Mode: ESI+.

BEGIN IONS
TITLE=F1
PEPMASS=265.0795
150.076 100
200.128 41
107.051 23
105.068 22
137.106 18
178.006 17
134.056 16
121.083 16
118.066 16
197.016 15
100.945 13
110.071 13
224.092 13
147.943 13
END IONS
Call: Mass differences fit C5H8 to 197.016. RT = 0.5 min

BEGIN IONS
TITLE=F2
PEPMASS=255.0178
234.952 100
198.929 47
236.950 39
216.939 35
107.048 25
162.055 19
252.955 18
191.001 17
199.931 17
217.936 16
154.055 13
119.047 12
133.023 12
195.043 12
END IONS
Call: Mass differences fit CH2O2 + H2O to 191.001. RT = 1.5 min

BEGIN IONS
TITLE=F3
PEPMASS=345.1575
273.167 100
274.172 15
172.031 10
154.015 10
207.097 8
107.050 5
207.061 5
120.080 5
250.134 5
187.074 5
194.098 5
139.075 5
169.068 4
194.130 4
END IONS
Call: Small ions: 120.080 C8H10N+, 107.050 C7H7O+. RT = 3.8 min

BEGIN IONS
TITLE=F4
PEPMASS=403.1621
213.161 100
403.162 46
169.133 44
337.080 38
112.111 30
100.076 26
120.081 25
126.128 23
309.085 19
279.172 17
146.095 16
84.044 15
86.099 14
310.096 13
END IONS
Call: Small ions: 126.128 C8H16N+, 120.081 C8H10N+, 112.111 C7H14N+, 100.076 C5H10NO+, 84.044 C4H6NO+. RT = 3.9 min

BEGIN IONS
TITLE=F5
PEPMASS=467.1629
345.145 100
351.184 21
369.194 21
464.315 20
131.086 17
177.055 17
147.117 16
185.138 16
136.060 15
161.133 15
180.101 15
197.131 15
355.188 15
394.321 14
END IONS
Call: Small ions: 161.133 C12H17+, 147.117 C11H15+, 131.086 C10H11+. RT = 4.4 min

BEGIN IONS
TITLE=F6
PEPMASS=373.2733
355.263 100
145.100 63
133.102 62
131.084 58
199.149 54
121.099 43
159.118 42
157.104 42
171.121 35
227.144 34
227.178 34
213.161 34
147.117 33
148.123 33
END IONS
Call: Likely cholic acid, CC(CCC(=O)O)C1CCC2C3C(O)CC4CC(O)CCC4(C)C3CC(O)C12C or a close isomer (C24H40O5, [M+H-2H2O]+). Class: Steroids and steroid derivatives. Estimated probability 0.83. RT = 5.2 min.
Possible structures (probability): 3a,7k-chenodeoxy-cholic-acid, CC(CCC(=O)O)C1CCC2C3C(=O)CC4CC(O)CCC4(C)C3CCC12C as [M+H-H2O]+, p=0.11; cholic acid, CC(CCC(=O)O)C1CCC2C3C(O)CC4CC(O)CCC4(C)C3CC(O)C12C as [M+H-2H2O]+, p=0.04; CC(CCC(=O)O)C1CCC2C3CC(=O)C4CC(O)CCC4(C)C3CCC12C as [M+H-H2O]+, p=0.03; other, p=0.82
Annotated peaks: 355.263 = C24H35O2+; 227.178 = C17H23+; 227.144 = C16H19O+; 199.149 = C15H19+; 159.118 = C12H15+; 147.117 = C11H15+; 145.100 = C11H13+; 133.102 = C10H13+; 131.084 = C10H11+

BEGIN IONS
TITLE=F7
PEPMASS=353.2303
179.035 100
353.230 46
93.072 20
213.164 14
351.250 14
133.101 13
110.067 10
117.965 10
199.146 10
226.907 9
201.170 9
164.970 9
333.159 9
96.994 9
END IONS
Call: Small ions: 133.101 C10H13+. RT = 6.3 min

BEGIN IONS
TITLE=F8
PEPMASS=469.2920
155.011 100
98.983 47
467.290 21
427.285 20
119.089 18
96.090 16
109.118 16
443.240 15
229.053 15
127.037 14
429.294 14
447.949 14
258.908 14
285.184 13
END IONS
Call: Tentative composition C22H46O8P+. This scan alone may not settle the call. Some main peaks are unassigned, so the spectrum may be mixed. RT = 6.9 min

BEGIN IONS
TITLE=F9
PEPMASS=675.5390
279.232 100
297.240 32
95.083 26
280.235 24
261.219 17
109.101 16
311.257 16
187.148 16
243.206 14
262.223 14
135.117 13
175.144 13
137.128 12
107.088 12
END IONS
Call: Small ions: 135.117 C10H15+, 109.101 C8H13+. RT = 7.4 min

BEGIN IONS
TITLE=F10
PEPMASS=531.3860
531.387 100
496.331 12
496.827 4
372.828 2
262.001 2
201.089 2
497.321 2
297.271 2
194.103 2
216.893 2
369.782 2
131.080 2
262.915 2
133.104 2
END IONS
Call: Unassigned. RT = 7.5 min

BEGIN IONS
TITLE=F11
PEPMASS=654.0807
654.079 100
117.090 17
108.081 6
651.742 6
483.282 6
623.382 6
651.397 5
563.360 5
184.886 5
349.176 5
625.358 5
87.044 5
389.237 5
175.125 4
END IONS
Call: Small ions: 108.081 C7H10N+, 87.044 C4H7O2+. RT = 9.3 min

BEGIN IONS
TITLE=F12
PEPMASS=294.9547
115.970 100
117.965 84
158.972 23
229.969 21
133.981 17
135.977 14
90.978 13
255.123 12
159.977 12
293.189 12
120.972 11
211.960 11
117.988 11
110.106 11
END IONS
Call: Unknown. RT = 11.6 min

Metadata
Species: Mus musculus
MS platform: maXis
Run details: method: C18 reverse phase, positive ESI LC-MS/MS; treatment: 3SL in drinking water; time: d1 before treatment; treatment stage: Pre-treatment; material: feces
